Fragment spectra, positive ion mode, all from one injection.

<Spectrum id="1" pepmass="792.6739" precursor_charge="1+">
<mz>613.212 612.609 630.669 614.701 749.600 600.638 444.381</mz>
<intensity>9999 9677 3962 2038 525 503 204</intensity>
<label>"" "C42H78NO+ loss of C6H12O6" "" "" "" "" ""</label>
</Spectrum>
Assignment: Tentative composition C48H90NO7+. tR 1418 s.

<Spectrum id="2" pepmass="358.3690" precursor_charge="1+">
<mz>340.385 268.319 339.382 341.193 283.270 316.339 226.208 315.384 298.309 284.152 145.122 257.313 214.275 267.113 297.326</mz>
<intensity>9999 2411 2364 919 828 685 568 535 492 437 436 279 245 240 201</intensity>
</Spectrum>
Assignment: Tentative composition C22H48NO2+. tR 1388 s.

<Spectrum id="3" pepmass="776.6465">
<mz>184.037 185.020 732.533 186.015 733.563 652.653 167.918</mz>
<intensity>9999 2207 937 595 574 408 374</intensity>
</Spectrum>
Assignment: Tentatively the lipid PC O-36:1 (C44H88NO7P, [M+H]+). What was isolated is the M+2 isotope of that ion. tR 1390 s.

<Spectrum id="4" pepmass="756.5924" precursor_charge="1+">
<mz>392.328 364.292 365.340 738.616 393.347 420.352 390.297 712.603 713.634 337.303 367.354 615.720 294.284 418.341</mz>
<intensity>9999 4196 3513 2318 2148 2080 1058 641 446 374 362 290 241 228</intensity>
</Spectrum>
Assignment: Tentative composition C43H83NO7P+. tR 1405 s.

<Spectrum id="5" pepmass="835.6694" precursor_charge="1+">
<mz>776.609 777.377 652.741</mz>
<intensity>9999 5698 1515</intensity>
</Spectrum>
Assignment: Likely the lipid SM 42:2;O2 (C47H93N2O6P, [M+Na]+). A better scan would help confirm this. tR 1400 s.

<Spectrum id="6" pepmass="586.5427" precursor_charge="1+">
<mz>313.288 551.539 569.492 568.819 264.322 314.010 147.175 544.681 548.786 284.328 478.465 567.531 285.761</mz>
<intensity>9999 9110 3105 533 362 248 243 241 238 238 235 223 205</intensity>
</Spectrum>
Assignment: Tentative composition C35H72NO5+. tR 1402 s.

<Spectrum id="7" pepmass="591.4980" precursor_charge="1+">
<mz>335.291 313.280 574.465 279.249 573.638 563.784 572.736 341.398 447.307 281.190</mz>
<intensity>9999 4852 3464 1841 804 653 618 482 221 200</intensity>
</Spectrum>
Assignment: The ion is C35H68NaO5+. This ion alone may not settle the call. tR 1402 s.

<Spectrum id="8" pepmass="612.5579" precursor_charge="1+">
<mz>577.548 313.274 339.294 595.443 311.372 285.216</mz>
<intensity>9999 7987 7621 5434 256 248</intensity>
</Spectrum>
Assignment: Tentative composition C37H74NO5+. tR 1404 s.

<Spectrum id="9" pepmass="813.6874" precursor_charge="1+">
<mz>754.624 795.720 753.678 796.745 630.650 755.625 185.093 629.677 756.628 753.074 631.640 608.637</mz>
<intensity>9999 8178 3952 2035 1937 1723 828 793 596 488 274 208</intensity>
<label>"" "" "" "" "" "" "C8H13N2O3+" "" "" "" "" ""</label>
</Spectrum>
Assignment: Lipid SM 42:2;O2 (C47H93N2O6P, [M+H]+); chains and positions are not fixed. A better scan would help confirm this. tR 1399 s.

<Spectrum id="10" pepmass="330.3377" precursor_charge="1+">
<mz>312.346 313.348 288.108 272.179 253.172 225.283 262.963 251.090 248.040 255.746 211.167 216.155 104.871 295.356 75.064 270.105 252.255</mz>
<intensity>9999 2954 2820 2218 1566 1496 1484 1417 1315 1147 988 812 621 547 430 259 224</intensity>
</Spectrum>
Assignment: Tentative composition C20H44NO2+. Much of the strong signal is not assigned to this ion. tR 1413 s.

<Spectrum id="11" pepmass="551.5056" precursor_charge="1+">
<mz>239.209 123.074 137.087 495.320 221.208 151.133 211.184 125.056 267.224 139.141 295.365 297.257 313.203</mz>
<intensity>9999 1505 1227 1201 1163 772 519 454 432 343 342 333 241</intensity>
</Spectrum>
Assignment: The ion is C35H67O4+. A better scan would help confirm this. Much of the strong signal is not assigned to this ion. tR 1401 s.

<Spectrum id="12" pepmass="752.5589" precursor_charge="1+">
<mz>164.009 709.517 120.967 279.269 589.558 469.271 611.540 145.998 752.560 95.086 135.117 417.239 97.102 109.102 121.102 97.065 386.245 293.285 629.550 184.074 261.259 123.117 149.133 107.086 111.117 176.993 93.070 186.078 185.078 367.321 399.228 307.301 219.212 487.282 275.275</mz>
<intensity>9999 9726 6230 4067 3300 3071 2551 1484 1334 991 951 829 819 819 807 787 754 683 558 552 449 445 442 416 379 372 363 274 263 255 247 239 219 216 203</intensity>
<label>"C2H8NNaO4P+" "C39H75NaO7P+ loss of C2H5N" "" "C19H35O+" "C39H73O3+ loss of C2H7NNaO4P" "C23H43NaO6P+" "C39H72NaO3+ loss of C2H8NO4P" "C2H6NNaO3P+" "C41H80NNaO7P+ (precursor)" "C7H11+" "C10H15+" "C19H39NaO6P+" "C7H13+" "C8H13+" "C9H13+" "C6H9O+" "C18H38NNaO4P+" "C20H37O+" "C39H74NaO4+ loss of C2H6NO3P" "" "C19H33+" "C9H15+" "C11H17+" "C8H11+" "" "" "" "" "" "" "" "" "" "" ""</label>
</Spectrum>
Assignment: Tentative composition C41H80NNaO7P+. A better scan would help confirm this. tR 1384 s.

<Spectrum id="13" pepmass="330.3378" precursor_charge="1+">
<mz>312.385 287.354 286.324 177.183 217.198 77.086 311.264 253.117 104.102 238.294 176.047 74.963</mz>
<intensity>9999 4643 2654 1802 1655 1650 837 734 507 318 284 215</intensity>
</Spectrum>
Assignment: Tentative composition C20H44NO2+. Much of the strong signal is not assigned to this ion. tR 1392 s.

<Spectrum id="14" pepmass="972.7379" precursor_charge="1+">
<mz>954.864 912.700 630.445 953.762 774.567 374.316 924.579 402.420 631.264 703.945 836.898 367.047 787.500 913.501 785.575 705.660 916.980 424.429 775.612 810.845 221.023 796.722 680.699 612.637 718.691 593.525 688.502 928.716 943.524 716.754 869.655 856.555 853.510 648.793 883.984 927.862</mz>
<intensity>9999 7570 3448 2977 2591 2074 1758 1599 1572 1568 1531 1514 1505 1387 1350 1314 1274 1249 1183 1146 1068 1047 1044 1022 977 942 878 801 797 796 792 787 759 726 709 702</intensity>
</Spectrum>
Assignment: Tentative composition C54H102NO13+. A better scan would help confirm this. tR 1393 s.

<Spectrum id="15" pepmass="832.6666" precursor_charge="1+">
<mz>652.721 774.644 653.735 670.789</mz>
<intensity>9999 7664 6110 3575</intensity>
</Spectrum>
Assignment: Tentative composition C48H91NNaO8+. This ion alone may not settle the call. tR 1417 s.

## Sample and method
Organism: Homo sapiens
Acquired on: LTQ Orbitrap Velos
Study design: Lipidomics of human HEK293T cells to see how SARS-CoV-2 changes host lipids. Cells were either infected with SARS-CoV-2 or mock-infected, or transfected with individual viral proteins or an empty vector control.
Material: cells
Time: 48 h
Treatment: viral protein NSP12 plasmid
Strain: HEK293T
Project: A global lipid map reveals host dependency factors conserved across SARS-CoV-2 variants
